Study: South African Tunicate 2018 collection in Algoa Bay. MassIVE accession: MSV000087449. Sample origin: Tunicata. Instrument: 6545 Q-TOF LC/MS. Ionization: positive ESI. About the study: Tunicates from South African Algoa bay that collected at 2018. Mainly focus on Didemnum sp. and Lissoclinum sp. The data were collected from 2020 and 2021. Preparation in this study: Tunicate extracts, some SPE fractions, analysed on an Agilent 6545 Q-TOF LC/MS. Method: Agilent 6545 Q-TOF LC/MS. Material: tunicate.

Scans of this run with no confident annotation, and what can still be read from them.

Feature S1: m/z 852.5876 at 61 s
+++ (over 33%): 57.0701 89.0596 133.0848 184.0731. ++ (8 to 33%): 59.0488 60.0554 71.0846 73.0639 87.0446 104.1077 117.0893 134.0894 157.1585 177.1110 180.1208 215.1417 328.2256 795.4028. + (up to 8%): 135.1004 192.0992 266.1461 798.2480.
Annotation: Small ions: 104.1077 C5H14NO+, 89.0596 C4H9O2+, 87.0446 C4H7O2+, 71.0846 C5H11+, 59.0488 C3H7O+, 57.0701 C4H9+. Formula: undetermined. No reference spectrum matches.

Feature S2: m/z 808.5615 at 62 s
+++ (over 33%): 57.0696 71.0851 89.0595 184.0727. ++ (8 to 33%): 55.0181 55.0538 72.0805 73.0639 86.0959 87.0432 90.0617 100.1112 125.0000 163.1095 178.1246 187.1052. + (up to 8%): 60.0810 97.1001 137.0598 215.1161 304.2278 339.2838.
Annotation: Small ions: 100.1112 C6H14N+, 89.0595 C4H9O2+, 87.0432 C4H7O2+, 86.0959 C5H12N+, 72.0805 C4H10N+, 71.0851 C5H11+, 60.0810 C3H10N+, 57.0696 C4H9+, 55.0538 C4H7+, 55.0181 C3H3O+. Formula: undetermined. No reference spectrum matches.

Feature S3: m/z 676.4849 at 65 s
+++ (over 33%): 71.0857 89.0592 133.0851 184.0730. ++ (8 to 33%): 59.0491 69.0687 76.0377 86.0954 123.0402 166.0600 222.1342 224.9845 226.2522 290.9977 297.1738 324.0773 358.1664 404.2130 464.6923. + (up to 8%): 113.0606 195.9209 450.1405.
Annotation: Small ions: 89.0592 C4H9O2+, 71.0857 C5H11+, 59.0491 C3H7O+. Formula: undetermined. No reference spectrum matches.

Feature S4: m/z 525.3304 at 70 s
+++ (over 33%): 184.0732. ++ (8 to 33%): 86.0958 [C5H12N+] 104.1064 [C5H14NO+] 124.9990. + (up to 8%): 57.0695 92.0217 98.9829 109.0637 109.1009 117.0718 121.1001 137.0427 139.1108 181.0496 185.0756 186.0773 210.9671 211.0730 221.1516 225.1231 445.8004 503.1208.
Annotation: Likely the lipid PC 16:1 (C24H46NO8P, [M+NH4]+). Estimated probability 0.76.

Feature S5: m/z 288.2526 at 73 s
+++ (over 33%): 88.0753 [C4H10NO+] 106.0864 [C4H12NO2+] 227.1990. ++ (8 to 33%): 57.0692 [C4H9+] 89.0793 107.0895 122.0809 [C4H12NO3+] 134.0684 146.1039 147.0634 243.1013 243.2504 244.2204. + (up to 8%): 58.0736 69.0697 [C5H9+] 70.0647 [C4H8N+] 83.0864 [C6H11+] 85.1009 [C6H13+] 109.0631 154.9105 156.0893 242.2452.
Annotation: [M+H]+ of C16H33NO3; a weak lead is Lauryl diethanolamide, CCCCCCCCCCCC(=O)N(CCO)CCO or something close to it. This scan alone may not settle the call. Estimated probability 0.57.
Ranked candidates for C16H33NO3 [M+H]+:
  Lauryl diethanolamide, CCCCCCCCCCCC(=O)N(CCO)CCO, p=39%
  other, p=61%

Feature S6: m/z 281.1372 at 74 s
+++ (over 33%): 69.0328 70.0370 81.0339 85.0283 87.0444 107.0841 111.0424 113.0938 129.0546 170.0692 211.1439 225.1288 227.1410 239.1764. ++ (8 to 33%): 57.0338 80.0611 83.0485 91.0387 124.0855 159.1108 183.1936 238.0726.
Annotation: Tentative composition C15H21O5+. This scan alone may not settle the call. Much of the strong signal is not assigned to this ion.

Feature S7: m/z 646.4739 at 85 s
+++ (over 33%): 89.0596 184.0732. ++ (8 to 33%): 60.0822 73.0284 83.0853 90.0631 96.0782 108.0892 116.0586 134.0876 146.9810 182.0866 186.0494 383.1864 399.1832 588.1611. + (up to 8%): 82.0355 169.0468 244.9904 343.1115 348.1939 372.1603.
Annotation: Small ions: 89.0596 C4H9O2+, 83.0853 C6H11+, 73.0284 C3H5O2+. Formula: undetermined. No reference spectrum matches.

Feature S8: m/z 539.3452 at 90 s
+++ (over 33%): 86.0967 [C5H12N+] 124.9991 [C2H6O4P+] 184.0728. ++ (8 to 33%): 60.0807 [C3H10N+] 69.0688 [C5H9+] 71.0727 83.0124 [C4H3O2+] 157.0412 166.0627 [C5H13NO3P+]. + (up to 8%): 56.0499 [C3H6N+] 81.0686 93.0704 [C7H9+] 98.9839 [H4O4P+] 104.1070 [C5H14NO+] 111.9822 148.0763 [C9H10NO+] 150.0670 159.1112 193.1011 [C15H13+] 204.1033 263.9618 306.0792.
Annotation: A weak lead: PC 17:1, C25H48NO8P, [M+NH4]+. Estimated probability 0.61.

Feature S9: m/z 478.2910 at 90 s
+++ (over 33%): 337.2722 [C21H37O3+]. ++ (8 to 33%): 57.0695 [C4H9+] 79.0542 [C6H7+] 80.0535 87.0430 [C4H7O2+] 104.1060 [C5H14NO+] 121.0999 184.0731 223.1329 [C13H19O3+] 248.1177 253.0259 338.2764 400.7410 421.2305 461.2850. + (up to 8%): 60.0797 131.0837 133.0854 [C6H13O3+] 240.1204 284.0927 338.1770 416.1547.
Annotation: Tentative composition C23H45NO7P+. Likely class: Glycerophospholipids. Estimated probability 0.67.

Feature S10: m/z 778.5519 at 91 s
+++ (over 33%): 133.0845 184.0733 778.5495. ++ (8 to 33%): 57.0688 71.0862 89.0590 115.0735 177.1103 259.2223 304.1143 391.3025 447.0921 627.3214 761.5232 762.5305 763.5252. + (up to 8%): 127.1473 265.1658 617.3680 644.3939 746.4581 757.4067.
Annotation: Neutral losses: NH3 to 761.5232. Small ions: 127.1473 C9H19+, 89.0590 C4H9O2+, 71.0862 C5H11+. Formula: undetermined. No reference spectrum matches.

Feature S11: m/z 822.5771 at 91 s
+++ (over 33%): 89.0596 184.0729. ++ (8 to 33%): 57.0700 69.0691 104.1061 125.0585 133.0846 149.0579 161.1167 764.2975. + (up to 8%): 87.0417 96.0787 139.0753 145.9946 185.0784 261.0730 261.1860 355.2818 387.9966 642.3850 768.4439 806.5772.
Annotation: Small ions: 104.1061 C5H14NO+, 89.0596 C4H9O2+, 69.0691 C5H9+, 57.0700 C4H9+. Formula: undetermined. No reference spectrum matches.

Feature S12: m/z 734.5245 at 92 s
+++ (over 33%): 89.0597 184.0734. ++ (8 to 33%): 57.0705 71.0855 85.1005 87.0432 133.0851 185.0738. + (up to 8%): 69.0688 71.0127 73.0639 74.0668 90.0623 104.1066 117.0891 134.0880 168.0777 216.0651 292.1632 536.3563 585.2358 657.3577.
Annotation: Small ions: 104.1066 C5H14NO+, 89.0597 C4H9O2+, 87.0432 C4H7O2+, 85.1005 C6H13+, 71.0855 C5H11+, 71.0127 C3H3O2+, 57.0705 C4H9+. Formula: undetermined. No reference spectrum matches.

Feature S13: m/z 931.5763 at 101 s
+++ (over 33%): 325.2733 [C20H37O3+] 466.2925. ++ (8 to 33%): 326.2761 467.2973. + (up to 8%): 184.0712 295.1799 450.1962 468.3005 469.2096 488.2745 659.2885 746.4099 756.7470 762.3696 793.3901 803.3060 884.4869 898.4036 931.5740 [C44H89N2O14P2+ precursor].
Annotation: Tentative composition C44H89N2O14P2+. Likely class: Glycerophospholipids. Estimated probability 0.81.

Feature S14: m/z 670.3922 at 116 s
+++ (over 33%): 184.0728 670.3928 [C31H61NO12P+ precursor]. ++ (8 to 33%): 322.1406 [C13H25NO6P+] 350.3005 496.3418 [C24H51NO7P+] 506.7770 624.6608 652.3852 [C31H59NO11P+ (loss of H2O)] 653.3818. + (up to 8%): 88.0497 89.0582 104.1056 124.0798 125.0965 [C8H13O+] 185.0744 196.1752 417.7204 485.3203 497.3394 [C28H50O5P+] 652.2787 654.3657 661.8271.
Annotation: Tentative composition C31H61NO12P+. Estimated probability 0.61.

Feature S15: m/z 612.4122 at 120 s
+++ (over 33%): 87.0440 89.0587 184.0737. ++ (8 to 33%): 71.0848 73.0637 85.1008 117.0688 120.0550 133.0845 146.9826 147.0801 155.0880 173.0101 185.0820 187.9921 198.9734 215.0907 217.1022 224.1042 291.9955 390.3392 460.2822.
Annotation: Small ions: 120.0550 C6H6N3+, 89.0587 C4H9O2+, 87.0440 C4H7O2+, 85.1008 C6H13+, 71.0848 C5H11+. Formula: undetermined. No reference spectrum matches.

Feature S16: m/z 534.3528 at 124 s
+++ (over 33%): 69.0693 [C5H9+] 86.0954 89.0597 104.1064 [C5H14NO+]. ++ (8 to 33%): 55.0545 [C4H7+] 57.0701 [C4H9+] 73.0284 [C3H5O2+] 83.0599 83.0848 [C6H11+] 87.0442 [C4H7O2+] 105.1086 129.0707 [C10H9+] 136.0392 [C7H6NO2+] 145.0851 [C7H13O3+] 184.0737 185.0259 229.0347 232.0731 234.0900. + (up to 8%): 80.9494 101.0155 167.0103.
Annotation: Ion C25H54NNaO7P+, likely [M+Na]+ of C25H54NO7P; structure open. Likely class: Glycerophospholipids. This scan alone may not settle the call. Estimated probability 0.91.
Ranked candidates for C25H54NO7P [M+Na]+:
  1-O-(2-methoxyhexadecyl)-glycerol-3-phosphocholine, CCCCCCCCCCCCCCC(COCC(O)COP(=O)([O-])OCC[N+](C)(C)C)OC, p=30%
  CCCCCCCCCCCCCCCC(C)(O)OCC(O)COP(=O)([O-])OCC[N+](C)(C)C, p=5%
  CCCCCCCCCCCCCCC(O)COCC(COP(=O)([O-])OCC[N+](C)(C)C)OC, p=5%
  other, p=60%

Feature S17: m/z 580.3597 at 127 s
+++ (over 33%): 86.0958 [C5H12N+] 184.0728. ++ (8 to 33%): 57.0689 [C4H9+] 60.0802 [C3H10N+] 95.0848 [C7H11+] 98.9846 101.0228 [C4H5O3+] 119.0838 124.9983 167.0659 204.1043 222.0969 [C8H16NO6+] 253.0639 262.9743 461.9208 514.2363. + (up to 8%): 91.0644 93.0711 146.0580 152.0709 [C8H10NO2+] 200.9874 412.0979.
Annotation: Tentative composition C26H56NNaO9P+. Another ion of the same compound would help confirm this. Estimated probability 0.76.

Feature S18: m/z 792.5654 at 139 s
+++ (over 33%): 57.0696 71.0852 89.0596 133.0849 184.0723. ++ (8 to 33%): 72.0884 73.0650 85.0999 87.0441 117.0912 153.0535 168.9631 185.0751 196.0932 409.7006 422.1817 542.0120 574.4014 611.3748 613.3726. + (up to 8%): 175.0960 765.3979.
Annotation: Small ions: 117.0912 C6H13O2+, 89.0596 C4H9O2+, 87.0441 C4H7O2+, 73.0650 C4H9O+, 71.0852 C5H11+, 57.0696 C4H9+. Formula: undetermined. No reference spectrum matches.

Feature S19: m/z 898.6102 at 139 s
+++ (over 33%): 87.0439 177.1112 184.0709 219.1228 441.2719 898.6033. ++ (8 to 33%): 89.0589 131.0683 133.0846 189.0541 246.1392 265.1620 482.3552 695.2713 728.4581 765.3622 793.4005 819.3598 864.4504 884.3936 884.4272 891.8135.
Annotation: Small ions: 89.0589 C4H9O2+, 87.0439 C4H7O2+. Formula: undetermined. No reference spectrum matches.

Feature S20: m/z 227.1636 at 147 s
+++ (over 33%): 69.0689 [C5H9+] 111.0448 [C6H7O2+] 112.8991 126.0635 135.1167 [C10H15+ (loss of C3H8O3)] 145.1015 [C11H13+ (loss of C2H10O3)] 161.0781. ++ (8 to 33%): 95.0845 109.0666 135.0818 136.1033 181.1191 181.9415. + (up to 8%): 97.0629 108.0672 173.0914.
Annotation: Tentative composition C13H23O3+. The call may need more than this one scan. Estimated probability 0.60.

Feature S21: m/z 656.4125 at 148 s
+++ (over 33%): 184.0728 656.4132 [C31H63NO11P+ precursor]. ++ (8 to 33%): 482.3612 [C24H53NO6P+] 638.4025 [C31H61NO10P+ (loss of H2O)]. + (up to 8%): 86.0948 95.0846 [C7H11+] 101.0593 [C5H9O2+] 104.1060 [C5H14NO+] 105.1108 127.0649 207.9958 273.2388 379.3285 455.3303 460.1633 465.3507 483.3612 [C28H52O4P+] 484.3264 503.2681 610.4001 625.2999 639.4024.
Annotation: Tentative composition C31H63NO11P+. This scan alone may not settle the call. Estimated probability 0.82.
Ranked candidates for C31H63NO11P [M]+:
  CCCCCCCCCCCCCCCC(=O)OC(COC1OC(CC)C(O)C(O)C1O)COP(=O)(O)OCC[N+](C)(C)C, p=11%
  other, p=89%

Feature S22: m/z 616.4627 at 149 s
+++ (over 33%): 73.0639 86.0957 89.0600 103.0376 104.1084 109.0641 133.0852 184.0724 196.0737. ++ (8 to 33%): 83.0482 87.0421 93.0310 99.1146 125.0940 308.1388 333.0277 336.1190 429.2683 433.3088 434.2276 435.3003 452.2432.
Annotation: Small ions: 89.0600 C4H9O2+, 86.0957 C5H12N+. Formula: undetermined. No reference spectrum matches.
